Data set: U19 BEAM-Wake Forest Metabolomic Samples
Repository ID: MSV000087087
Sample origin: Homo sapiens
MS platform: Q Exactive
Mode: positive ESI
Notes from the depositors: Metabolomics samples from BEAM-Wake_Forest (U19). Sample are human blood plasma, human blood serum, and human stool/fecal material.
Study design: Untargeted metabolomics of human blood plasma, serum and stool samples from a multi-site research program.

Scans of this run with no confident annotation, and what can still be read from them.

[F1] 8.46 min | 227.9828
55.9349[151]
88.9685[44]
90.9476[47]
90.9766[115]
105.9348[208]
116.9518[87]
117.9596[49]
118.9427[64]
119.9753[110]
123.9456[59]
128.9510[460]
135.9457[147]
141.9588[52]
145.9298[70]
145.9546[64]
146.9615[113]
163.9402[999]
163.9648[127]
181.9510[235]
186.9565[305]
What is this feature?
Likely inorganic or metal-containing ion. Confidence 0.80.

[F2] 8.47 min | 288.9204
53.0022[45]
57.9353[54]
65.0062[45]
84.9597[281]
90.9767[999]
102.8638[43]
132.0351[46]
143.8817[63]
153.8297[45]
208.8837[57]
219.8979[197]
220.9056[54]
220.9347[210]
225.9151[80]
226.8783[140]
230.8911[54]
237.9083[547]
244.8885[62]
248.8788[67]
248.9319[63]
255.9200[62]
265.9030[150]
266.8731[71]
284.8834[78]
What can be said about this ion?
Likely inorganic or metal-containing ion. Confidence 0.80.

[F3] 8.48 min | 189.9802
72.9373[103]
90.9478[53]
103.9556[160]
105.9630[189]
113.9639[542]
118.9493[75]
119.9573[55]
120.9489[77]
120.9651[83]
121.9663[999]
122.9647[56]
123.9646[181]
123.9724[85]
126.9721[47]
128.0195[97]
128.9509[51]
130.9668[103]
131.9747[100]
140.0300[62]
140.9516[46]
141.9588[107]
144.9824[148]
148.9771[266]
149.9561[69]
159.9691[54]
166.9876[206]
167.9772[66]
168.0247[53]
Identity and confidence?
Likely inorganic or metal-containing ion. Confidence 0.80.

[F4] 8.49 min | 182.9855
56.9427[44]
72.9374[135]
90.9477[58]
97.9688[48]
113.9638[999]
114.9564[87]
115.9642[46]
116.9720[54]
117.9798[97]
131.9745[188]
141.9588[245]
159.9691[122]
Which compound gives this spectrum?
Likely inorganic or metal-containing ion. Confidence 0.80.

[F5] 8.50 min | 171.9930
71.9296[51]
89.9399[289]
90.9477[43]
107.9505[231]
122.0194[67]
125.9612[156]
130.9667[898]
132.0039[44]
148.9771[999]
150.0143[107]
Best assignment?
Likely inorganic or metal-containing ion. Confidence 0.80.

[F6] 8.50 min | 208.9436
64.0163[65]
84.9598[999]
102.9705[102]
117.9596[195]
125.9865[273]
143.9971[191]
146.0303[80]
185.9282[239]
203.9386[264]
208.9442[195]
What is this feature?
Likely inorganic or metal-containing ion. Confidence 0.80.

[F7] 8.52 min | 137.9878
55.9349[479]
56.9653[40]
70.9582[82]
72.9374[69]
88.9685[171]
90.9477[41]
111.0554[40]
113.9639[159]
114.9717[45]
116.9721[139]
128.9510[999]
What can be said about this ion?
Likely inorganic or metal-containing ion. Confidence 0.80.

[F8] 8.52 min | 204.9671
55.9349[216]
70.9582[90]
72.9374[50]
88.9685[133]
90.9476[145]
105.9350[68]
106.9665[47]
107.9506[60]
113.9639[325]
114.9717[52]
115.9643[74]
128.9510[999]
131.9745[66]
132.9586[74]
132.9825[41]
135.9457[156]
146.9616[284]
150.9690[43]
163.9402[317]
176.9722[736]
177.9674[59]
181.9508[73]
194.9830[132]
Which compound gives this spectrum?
Likely inorganic or metal-containing ion. Confidence 0.80.

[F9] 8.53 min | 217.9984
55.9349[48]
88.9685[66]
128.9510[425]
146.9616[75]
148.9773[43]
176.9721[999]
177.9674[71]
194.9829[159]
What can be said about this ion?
Likely inorganic or metal-containing ion. Confidence 0.80.

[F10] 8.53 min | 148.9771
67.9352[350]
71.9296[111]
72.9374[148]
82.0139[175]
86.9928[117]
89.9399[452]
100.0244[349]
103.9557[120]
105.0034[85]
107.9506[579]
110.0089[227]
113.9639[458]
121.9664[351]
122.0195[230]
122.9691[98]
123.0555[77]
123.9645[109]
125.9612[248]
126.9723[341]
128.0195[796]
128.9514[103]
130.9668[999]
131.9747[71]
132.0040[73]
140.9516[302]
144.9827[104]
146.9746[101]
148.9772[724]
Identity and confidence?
Likely inorganic or metal-containing ion. Confidence 0.80.

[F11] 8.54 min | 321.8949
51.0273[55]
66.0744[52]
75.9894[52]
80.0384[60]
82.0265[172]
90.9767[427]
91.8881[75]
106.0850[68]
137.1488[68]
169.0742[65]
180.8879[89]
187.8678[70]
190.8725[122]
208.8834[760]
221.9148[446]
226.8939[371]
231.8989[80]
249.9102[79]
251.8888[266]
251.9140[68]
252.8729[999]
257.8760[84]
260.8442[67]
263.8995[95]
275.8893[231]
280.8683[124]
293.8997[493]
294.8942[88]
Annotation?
Likely inorganic or metal-containing ion. Confidence 0.80.

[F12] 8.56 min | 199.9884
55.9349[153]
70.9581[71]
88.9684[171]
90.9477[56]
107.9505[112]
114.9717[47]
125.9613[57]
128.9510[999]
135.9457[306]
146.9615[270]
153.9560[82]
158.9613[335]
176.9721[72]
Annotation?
Likely inorganic or metal-containing ion. Confidence 0.80.

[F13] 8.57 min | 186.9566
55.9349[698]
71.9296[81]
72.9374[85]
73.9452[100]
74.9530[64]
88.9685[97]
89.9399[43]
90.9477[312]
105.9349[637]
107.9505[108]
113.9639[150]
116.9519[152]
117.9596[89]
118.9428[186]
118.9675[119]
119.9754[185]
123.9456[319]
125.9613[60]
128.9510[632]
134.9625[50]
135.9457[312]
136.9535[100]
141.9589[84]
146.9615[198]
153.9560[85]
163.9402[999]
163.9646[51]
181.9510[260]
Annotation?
Likely inorganic or metal-containing ion. Confidence 0.80.

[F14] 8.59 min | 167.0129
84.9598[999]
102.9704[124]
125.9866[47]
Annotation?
Reads as calcium adduct ion (CaC5H7N2O2+). Confidence 0.86.

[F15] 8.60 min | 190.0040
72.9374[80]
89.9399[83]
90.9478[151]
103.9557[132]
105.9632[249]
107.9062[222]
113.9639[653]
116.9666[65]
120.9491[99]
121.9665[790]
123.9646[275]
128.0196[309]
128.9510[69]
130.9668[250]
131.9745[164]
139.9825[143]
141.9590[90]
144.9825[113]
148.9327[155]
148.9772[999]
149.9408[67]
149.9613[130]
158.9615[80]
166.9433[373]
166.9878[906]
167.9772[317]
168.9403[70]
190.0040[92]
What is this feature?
Likely inorganic or metal-containing ion. Confidence 0.80.

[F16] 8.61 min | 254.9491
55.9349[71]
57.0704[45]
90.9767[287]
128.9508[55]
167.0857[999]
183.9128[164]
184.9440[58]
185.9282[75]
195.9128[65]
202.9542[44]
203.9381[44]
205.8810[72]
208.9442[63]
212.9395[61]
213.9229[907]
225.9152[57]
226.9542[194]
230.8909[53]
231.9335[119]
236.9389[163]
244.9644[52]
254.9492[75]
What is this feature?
Reads as iron adduct ion (FeC4H9NO6S+). Confidence 0.74.

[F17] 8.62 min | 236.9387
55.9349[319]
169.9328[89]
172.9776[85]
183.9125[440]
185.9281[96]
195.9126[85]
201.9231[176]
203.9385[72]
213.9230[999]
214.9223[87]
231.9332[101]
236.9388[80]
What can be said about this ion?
Likely inorganic or metal-containing ion. Confidence 0.80.

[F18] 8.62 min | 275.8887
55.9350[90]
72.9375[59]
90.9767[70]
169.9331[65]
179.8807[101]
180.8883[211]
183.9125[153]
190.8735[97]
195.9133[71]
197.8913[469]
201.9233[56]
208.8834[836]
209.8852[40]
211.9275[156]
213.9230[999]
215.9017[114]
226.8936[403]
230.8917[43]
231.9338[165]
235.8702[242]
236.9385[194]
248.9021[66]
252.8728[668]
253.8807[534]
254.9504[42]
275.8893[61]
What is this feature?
Likely inorganic or metal-containing ion. Confidence 0.80.

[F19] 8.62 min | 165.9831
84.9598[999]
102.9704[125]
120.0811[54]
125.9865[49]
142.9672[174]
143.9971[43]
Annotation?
Likely inorganic or metal-containing ion. Confidence 0.80.
